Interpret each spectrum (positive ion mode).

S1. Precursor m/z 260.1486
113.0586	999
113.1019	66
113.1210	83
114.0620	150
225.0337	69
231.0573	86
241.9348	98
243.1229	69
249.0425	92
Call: Best ion formula, uncertain: C12H22NO5+. This scan alone may not settle the call. (p = 0.88). Retention time: 4.5 min.
Peaks: m/z 113.0586 C6H9O2+ | m/z 243.1229 C12H19O5+

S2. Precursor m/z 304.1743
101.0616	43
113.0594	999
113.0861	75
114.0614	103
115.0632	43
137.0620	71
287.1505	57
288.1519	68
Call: Best ion formula, uncertain: C14H26NO6+. This scan alone may not settle the call. (p = 0.71). Retention time: 4.6 min.
Peaks: m/z 101.0616 C5H9O2+ | m/z 113.0594 C6H9O2+ | m/z 287.1505 C14H23O6+

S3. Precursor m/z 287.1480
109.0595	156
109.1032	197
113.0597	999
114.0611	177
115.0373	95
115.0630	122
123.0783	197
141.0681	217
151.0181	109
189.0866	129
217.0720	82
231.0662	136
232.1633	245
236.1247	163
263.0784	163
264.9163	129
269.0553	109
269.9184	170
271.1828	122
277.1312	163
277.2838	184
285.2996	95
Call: Best ion formula, uncertain: C14H23O6+. Another ion of the same compound would help confirm this. Much of the strong signal is not assigned to this ion. Retention time: 4.6 min.

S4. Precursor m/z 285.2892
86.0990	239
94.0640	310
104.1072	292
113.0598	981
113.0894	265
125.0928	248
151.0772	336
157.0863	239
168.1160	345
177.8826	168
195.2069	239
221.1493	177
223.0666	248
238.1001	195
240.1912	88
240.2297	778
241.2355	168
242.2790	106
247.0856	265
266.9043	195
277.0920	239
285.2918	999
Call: The ion is C17H37N2O+. This scan alone may not settle the call. Much of the strong signal is not assigned to this ion. Retention time: 4.7 min.

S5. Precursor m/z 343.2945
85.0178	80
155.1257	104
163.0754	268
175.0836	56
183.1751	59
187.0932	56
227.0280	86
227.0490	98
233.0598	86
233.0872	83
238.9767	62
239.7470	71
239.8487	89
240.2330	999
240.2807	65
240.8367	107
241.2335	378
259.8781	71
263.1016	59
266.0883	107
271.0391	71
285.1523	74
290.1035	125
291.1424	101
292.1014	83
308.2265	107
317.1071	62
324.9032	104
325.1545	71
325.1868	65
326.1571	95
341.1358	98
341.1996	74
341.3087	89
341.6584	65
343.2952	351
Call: Best ion formula, uncertain: C19H39N2O3+. (p = 0.89). Retention time: 4.7 min.
Peaks: m/z 163.0754 C10H11O2+ | m/z 183.1751 C12H23O+ | m/z 240.2330 C15H30NO+ | m/z 343.2952 C19H39N2O3+ precursor

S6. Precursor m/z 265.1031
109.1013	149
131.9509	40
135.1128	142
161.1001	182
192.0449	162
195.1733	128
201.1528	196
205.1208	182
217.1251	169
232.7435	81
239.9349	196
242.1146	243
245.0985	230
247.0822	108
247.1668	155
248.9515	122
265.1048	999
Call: Best ion formula, uncertain: C12H18NaO5+. Another ion of the same compound would help confirm this. Retention time: 4.7 min.

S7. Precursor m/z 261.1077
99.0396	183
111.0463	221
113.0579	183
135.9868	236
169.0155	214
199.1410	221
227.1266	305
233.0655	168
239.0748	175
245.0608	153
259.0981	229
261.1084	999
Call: Best ion formula, uncertain: C13H18NaO4+. Another ion of the same compound would help confirm this. Much of the strong signal is not assigned to this ion. Retention time: 4.8 min.

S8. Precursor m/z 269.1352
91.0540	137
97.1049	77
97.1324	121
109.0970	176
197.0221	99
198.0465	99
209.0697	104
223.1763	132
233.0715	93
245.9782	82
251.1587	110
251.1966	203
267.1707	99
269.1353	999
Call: The ion is C12H22NaO5+. Another ion of the same compound would help confirm this. Retention time: 4.8 min.

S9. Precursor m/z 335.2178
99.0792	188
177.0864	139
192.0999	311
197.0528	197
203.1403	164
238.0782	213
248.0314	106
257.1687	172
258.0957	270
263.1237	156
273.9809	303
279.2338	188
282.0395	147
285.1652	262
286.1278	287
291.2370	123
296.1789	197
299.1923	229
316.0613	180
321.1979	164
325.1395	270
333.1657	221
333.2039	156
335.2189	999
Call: Best ion formula, uncertain: C20H31O4+. This scan alone may not settle the call. Much of the strong signal is not assigned to this ion. Retention time: 4.8 min.

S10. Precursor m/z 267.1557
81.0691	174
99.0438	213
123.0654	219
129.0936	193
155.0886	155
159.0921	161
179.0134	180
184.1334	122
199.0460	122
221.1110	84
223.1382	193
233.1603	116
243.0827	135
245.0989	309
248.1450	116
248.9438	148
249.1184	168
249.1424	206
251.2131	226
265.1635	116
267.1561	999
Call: Best ion formula, uncertain: C15H23O4+. This scan alone may not settle the call. Much of the strong signal is not assigned to this ion. Retention time: 4.9 min.

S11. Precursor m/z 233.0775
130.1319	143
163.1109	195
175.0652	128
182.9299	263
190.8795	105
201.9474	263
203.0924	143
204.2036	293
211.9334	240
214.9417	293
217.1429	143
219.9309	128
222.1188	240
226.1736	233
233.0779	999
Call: Best ion formula, uncertain: C11H14NaO4+. This scan alone may not settle the call. Much of the strong signal is not assigned to this ion. Retention time: 5.0 min.

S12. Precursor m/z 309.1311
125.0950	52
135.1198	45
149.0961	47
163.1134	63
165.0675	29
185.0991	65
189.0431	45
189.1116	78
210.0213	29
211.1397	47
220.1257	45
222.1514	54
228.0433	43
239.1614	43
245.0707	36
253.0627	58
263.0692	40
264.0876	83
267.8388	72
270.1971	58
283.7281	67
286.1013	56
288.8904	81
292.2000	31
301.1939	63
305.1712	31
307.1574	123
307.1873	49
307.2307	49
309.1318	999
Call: Best ion formula, uncertain: C14H22NaO6+. Another ion of the same compound would help confirm this. Retention time: 5.1 min.

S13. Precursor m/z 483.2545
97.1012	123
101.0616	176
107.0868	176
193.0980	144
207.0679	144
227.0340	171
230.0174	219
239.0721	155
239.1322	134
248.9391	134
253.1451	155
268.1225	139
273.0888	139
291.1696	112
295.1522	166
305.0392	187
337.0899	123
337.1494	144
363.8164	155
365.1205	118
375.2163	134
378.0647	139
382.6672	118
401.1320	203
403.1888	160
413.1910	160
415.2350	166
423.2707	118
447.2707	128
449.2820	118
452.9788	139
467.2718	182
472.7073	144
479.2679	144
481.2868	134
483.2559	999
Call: Best ion formula, uncertain: C23H40NaO9+. Another ion of the same compound would help confirm this. Retention time: 5.1 min.

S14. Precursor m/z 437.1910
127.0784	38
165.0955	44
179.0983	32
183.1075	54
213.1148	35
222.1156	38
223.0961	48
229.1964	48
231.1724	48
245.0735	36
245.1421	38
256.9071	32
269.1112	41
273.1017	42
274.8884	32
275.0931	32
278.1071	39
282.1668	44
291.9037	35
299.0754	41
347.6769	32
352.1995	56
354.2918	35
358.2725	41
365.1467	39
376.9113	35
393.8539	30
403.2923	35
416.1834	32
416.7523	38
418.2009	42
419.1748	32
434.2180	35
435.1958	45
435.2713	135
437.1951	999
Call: Best ion formula, uncertain: C24H30NaO6+. Another ion of the same compound would help confirm this. Retention time: 5.2 min.

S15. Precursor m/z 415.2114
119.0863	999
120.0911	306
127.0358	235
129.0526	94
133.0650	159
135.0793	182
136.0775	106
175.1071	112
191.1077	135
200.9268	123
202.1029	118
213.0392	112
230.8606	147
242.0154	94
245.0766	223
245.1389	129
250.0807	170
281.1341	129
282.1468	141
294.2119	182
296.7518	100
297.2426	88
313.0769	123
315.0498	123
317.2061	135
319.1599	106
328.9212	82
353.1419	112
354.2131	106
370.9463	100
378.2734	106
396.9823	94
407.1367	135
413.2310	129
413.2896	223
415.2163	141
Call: Best ion formula, uncertain: C24H31O6+. Much of the strong signal is not assigned to this ion. Retention time: 5.2 min.

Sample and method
Source: Homo sapiens
Mass spectrometer: maXis
Method: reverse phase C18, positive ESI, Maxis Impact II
Material: skin swab, upper back
Clinical group: healthy
Time: Week 5
Project: Lululemon clothes study
Tags: clothes, beauty
